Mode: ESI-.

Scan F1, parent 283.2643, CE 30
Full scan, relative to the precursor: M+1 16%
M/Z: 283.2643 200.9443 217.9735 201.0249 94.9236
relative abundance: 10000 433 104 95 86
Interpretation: Best ion formula, uncertain: C18H35O2-. Retention time: 13.0 min.

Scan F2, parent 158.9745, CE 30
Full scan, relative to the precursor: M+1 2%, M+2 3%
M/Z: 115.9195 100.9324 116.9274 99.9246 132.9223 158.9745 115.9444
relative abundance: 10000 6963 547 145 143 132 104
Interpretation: Reads as inorganic or metal-containing ion. Confidence 0.80. Retention time: 12.8 min.

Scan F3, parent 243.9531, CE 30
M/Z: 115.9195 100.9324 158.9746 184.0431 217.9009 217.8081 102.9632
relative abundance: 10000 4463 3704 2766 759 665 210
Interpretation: Reads as inorganic or metal-containing ion. Confidence 0.80. Retention time: 12.9 min.

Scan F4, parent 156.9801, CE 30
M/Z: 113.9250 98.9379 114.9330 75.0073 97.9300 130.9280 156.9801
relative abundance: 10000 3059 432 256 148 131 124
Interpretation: Reads as inorganic or metal-containing ion. Confidence 0.80. Retention time: 12.8 min.

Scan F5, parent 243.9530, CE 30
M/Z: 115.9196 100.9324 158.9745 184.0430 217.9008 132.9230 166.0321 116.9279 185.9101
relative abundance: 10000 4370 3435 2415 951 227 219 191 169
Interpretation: Reads as inorganic or metal-containing ion. Confidence 0.80. Retention time: 12.8 min.

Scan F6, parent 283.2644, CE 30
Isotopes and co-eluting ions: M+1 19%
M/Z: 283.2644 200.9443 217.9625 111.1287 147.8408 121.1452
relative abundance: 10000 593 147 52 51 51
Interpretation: Best ion formula, uncertain: C18H35O2-. Retention time: 12.9 min.

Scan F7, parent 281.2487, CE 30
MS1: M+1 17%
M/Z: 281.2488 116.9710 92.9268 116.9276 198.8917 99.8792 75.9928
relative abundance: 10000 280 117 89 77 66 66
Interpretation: Reads as inorganic or metal-containing ion. This scan alone may not settle the call. Confidence 0.78. Retention time: 13.0 min.

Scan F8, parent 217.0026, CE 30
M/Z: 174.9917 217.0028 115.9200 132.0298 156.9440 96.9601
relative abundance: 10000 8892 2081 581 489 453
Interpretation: Best ion formula, uncertain: C7H6ClN2O4-. This scan alone may not settle the call. Confidence 0.71. Retention time: 12.9 min.
Assigned peaks: m/z 217.0028 precursor | m/z 174.9917 C5H4ClN2O3- (C2H2O lost)

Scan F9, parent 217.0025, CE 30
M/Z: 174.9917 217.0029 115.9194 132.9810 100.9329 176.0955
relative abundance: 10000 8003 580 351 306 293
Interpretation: Best ion formula, uncertain: C7H6ClN2O4-. This scan alone may not settle the call. Confidence 0.71. Retention time: 13.0 min.
Assigned peaks: m/z 217.0029 precursor | m/z 174.9917 C5H4ClN2O3- (C2H2O lost)

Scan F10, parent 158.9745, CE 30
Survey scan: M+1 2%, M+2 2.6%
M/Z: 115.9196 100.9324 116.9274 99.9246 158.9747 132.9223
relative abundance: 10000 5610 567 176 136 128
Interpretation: Reads as inorganic or metal-containing ion. Confidence 0.80. Retention time: 12.9 min.

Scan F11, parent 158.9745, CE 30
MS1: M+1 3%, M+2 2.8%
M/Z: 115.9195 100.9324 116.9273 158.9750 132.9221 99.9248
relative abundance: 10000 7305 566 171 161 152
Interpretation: Reads as inorganic or metal-containing ion. Confidence 0.80. Retention time: 12.8 min.

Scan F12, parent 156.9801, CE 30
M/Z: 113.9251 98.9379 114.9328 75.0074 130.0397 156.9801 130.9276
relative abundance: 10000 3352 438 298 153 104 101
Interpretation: Reads as inorganic or metal-containing ion. Confidence 0.80. Retention time: 12.8 min.

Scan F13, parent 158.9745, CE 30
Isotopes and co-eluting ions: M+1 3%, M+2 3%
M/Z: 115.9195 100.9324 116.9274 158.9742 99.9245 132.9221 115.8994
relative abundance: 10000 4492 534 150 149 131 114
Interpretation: Reads as inorganic or metal-containing ion. Confidence 0.80. Retention time: 12.9 min.

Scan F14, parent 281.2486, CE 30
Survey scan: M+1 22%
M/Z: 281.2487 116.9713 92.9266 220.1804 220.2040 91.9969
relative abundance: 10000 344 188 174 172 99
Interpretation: Reads as inorganic or metal-containing ion. This scan alone may not settle the call. Confidence 0.78. Retention time: 12.8 min.

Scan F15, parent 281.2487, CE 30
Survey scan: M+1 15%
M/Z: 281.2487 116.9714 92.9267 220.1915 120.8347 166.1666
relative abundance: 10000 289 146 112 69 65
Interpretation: Best ion formula, uncertain: C18H33O2-. Retention time: 12.9 min.

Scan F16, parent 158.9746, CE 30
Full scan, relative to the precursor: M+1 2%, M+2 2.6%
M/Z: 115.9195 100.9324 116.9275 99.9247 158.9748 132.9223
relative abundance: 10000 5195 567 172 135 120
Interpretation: Reads as inorganic or metal-containing ion. Confidence 0.80. Retention time: 12.9 min.

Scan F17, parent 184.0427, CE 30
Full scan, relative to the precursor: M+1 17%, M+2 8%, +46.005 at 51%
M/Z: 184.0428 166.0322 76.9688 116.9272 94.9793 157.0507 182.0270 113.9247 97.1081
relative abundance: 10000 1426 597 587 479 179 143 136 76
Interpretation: Neutral losses: H2O to 166.0322. Retention time: 12.8 min.

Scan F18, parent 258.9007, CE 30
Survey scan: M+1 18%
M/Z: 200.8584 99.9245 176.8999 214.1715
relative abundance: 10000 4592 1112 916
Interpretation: Reads as inorganic or metal-containing ion. This scan alone may not settle the call. Confidence 0.78. Retention time: 12.8 min.

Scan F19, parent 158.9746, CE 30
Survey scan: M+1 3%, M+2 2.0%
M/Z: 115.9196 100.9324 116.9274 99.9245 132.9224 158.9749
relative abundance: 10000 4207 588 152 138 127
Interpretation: Reads as inorganic or metal-containing ion. Confidence 0.80. Retention time: 13.0 min.

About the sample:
Species: Homo sapiens
Acquired on: Thermo Q Exactive HF hybrid Orbitrap
Study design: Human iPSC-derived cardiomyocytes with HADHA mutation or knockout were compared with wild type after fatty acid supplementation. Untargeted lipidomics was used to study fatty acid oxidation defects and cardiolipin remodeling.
Sample metadata: mass range: lowmz; treatment: fatty acid supplementation; material: iPSC-derived cardiomyocytes; time: 12 days; method: reversed phase C18, negative mode; genotype: HADHA mutant
Project: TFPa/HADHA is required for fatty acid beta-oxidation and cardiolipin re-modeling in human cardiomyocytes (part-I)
